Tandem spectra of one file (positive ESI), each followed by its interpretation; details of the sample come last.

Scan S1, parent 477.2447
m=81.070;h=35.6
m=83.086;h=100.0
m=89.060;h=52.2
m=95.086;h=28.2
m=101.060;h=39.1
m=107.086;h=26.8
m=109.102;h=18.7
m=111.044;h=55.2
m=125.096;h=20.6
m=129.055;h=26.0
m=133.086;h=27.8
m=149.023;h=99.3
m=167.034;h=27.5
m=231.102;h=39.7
Fragments with one fitting formula: 111.044 C6H7O2+, 109.102 C8H13+, 107.086 C8H11+, 101.060 C5H9O2+, 95.086 C7H11+, 89.060 C4H9O2+, 83.086 C6H11+, 81.070 C6H9+. Commonly read as 89.060 (polyethylene glycol unit), though other structures fit. Retention 302 s.

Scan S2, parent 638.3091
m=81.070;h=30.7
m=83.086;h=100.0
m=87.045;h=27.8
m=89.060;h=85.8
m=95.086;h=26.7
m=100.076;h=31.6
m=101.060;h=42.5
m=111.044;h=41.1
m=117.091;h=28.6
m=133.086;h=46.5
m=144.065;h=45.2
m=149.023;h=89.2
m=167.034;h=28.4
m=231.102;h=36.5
Fragments with one fitting formula: 144.065 C6H10NO3+, 117.091 C6H13O2+, 111.044 C6H7O2+, 101.060 C5H9O2+, 100.076 C5H10NO+, 95.086 C7H11+, 89.060 C4H9O2+, 87.045 C4H7O2+, 83.086 C6H11+, 81.070 C6H9+. Commonly read as 89.060 (polyethylene glycol unit), though other structures fit. Candidate ion formulas, none certain: C32H49NO10P+, score 0.30. Retention 305 s.

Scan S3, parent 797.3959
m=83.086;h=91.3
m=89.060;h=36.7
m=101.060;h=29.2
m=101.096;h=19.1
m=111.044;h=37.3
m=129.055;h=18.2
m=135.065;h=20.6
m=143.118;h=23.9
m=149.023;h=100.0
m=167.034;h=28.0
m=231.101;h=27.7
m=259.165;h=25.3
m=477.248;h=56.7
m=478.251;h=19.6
Fragments with one fitting formula: 129.055 C6H9O3+, 111.044 C6H7O2+, 101.096 C6H13O+, 101.060 C5H9O2+, 89.060 C4H9O2+, 83.086 C6H11+. Commonly read as 89.060 (polyethylene glycol unit), though other structures fit. Retention 305 s.

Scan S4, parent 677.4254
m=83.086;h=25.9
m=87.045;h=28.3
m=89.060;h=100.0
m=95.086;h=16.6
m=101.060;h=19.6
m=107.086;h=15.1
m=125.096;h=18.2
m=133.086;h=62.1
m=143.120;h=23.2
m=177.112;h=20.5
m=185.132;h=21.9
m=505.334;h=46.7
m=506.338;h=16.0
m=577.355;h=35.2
Fragments with one fitting formula: 107.086 C8H11+, 101.060 C5H9O2+, 95.086 C7H11+, 89.060 C4H9O2+, 87.045 C4H7O2+, 83.086 C6H11+. Commonly read as 89.060 (polyethylene glycol unit), though other structures fit. Retention 305 s.

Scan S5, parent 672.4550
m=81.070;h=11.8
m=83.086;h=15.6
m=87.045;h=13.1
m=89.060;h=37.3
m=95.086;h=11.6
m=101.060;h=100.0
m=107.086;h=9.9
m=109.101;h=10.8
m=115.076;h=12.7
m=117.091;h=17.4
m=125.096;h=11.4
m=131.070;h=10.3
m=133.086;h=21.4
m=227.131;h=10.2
Tentative composition C32H66NO13+. This spectrum alone may not be enough to confirm it. Retention 308 s.
Peak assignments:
- 81.070: C6H9+
- 83.086: C6H11+
- 87.045: C4H7O2+
- 89.060: C4H9O2+
- 95.086: C7H11+
- 101.060: C5H9O2+
- 107.086: C8H11+
- 109.101: C8H13+
- 115.076: C6H11O2+
- 117.091: C6H13O2+
- 131.070: C6H11O3+
- 227.131: C15H17NO+•

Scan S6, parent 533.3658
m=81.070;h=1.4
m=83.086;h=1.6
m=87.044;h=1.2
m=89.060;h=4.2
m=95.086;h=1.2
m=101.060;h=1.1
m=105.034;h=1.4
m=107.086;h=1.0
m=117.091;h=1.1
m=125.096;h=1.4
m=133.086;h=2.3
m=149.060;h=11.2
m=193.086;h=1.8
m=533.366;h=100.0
[M+Na]+ of C26H54O9; a weak lead is CCCCCCCCCCOCCOCCOCCOCCOCCOCCOCCOCCO or something close to it. Another ion of the same compound would help confirm this. Retention 314 s.
Peak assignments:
- 81.070: C6H9+
- 83.086: C6H11+
- 87.044: C4H7O2+
- 89.060: C4H9O2+
- 95.086: C7H11+
- 101.060: C5H9O2+
- 105.034: C7H5O+
- 107.086: C8H11+
- 117.091: C6H13O2+
- 149.060: C9H9O2+
- 193.086: C11H13O3+
- 533.366: C26H54NaO9+ precursor

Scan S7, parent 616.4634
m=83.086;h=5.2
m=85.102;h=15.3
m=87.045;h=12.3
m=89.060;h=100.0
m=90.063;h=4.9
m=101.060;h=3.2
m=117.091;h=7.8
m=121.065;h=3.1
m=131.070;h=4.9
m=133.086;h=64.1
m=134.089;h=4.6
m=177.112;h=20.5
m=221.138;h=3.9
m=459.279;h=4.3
[M+NH4]+ of C30H62O11; a weak lead is CCCCCCCCCCOCCOCCOCCOCCOCCOCCOCCOCCOCCOCCO or something close to it. Retention 315 s.
Ranked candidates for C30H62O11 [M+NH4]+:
- CCCCCCCCCCOCCOCCOCCOCCOCCOCCOCCOCCOCCOCCO 0.59
- none of these 0.41
Peak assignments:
- 83.086: C6H11+
- 85.102: C6H13+
- 87.045: C4H7O2+
- 89.060: C4H9O2+
- 117.091: C6H13O2+
- 131.070: C6H11O3+
- 177.112: C8H17O4+
- 459.279: C20H43O11+

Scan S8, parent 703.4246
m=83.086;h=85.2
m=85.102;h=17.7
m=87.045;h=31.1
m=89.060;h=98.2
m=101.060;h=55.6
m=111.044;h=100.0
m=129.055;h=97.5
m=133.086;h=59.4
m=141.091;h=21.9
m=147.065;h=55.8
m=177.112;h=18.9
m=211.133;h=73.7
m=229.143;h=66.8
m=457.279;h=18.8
Tentative composition C36H63O13+. Another ion of the same compound would help confirm this. Retention 316 s.
Peak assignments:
- 83.086: C6H11+
- 85.102: C6H13+
- 87.045: C4H7O2+
- 89.060: C4H9O2+
- 101.060: C5H9O2+
- 111.044: C6H7O2+
- 129.055: C6H9O3+
- 141.091: C8H13O2+
- 147.065: C6H11O4+
- 177.112: C8H17O4+
- 211.133: C12H19O3+
- 229.143: C12H21O4+
- 457.279: C24H41O8+

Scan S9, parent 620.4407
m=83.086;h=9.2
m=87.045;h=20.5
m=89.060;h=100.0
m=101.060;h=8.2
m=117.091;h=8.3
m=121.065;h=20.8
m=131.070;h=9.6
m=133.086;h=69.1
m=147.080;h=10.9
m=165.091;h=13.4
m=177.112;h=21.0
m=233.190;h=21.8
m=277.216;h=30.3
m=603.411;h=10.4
Tentatively Igepal CA, CC(C)(C)CC(C)(C)c1ccc(OCCOCCOCCOCCOCCOCCOCCOCCOCCO)cc1 (C32H58O10, [M+NH4]+). Retention 319 s.
Ranked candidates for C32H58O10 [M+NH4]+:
- Igepal CA, CC(C)(C)CC(C)(C)c1ccc(OCCOCCOCCOCCOCCOCCOCCOCCOCCO)cc1 0.53
- CCCCCCCCc1ccc(OCCOCCOCCOCCOCCOCCOCCOCCOCCO)cc1 0.13
- none of these 0.34
Peak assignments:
- 83.086: C6H11+
- 87.045: C4H7O2+
- 89.060: C4H9O2+
- 101.060: C5H9O2+
- 117.091: C6H13O2+
- 121.065: C8H9O+
- 131.070: C6H11O3+
- 147.080: C10H11O+
- 165.091: C10H13O2+
- 177.112: C8H17O4+
- 233.190: C16H25O+
- 277.216: C18H29O2+
- 603.411: C32H59O10+

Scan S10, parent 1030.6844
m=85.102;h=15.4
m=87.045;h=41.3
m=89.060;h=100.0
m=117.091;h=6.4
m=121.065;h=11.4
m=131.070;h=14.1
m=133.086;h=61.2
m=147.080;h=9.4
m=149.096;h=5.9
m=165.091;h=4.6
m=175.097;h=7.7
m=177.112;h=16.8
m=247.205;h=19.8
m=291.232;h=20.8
Likely CCCCCCCCCc1ccc(OCCOCCOCCOCCOCCOCCOCCOCCOCCOCCOCCOCCOCCOCCOCCOCCOCCOCCO)cc1 (C51H96O19, [M+NH4]+). Retention 321 s.
Ranked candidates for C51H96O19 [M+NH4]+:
- CCCCCCCCCc1ccc(OCCOCCOCCOCCOCCOCCOCCOCCOCCOCCOCCOCCOCCOCCOCCOCCOCCOCCO)cc1 0.74
- none of these 0.26
Peak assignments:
- 85.102: C6H13+ from *CCCCCC
- 87.045: C4H7O2+
- 89.060: C4H9O2+ from *CCOCCO
- 117.091: C6H13O2+
- 121.065: C8H9O+
- 131.070: C6H11O3+
- 147.080: C10H11O+
- 149.096: C10H13O+
- 165.091: C10H13O2+
- 175.097: C8H15O4+
- 177.112: C8H17O4+ from *CCOCCOCCOCCO
- 247.205: C17H27O+ from *CCOc1ccc(CCCCCCCCC)cc1
- 291.232: C19H31O2+ from *CCOCCOc1ccc(CCCCCCCCC)cc1

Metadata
Sample origin: Homo sapiens
Mass spectrometer: Q Exactive
Preparation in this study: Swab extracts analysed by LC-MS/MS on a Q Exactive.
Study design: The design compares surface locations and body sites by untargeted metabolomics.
Material: skin swab
Title: MS Human habitat Group 3
Keywords: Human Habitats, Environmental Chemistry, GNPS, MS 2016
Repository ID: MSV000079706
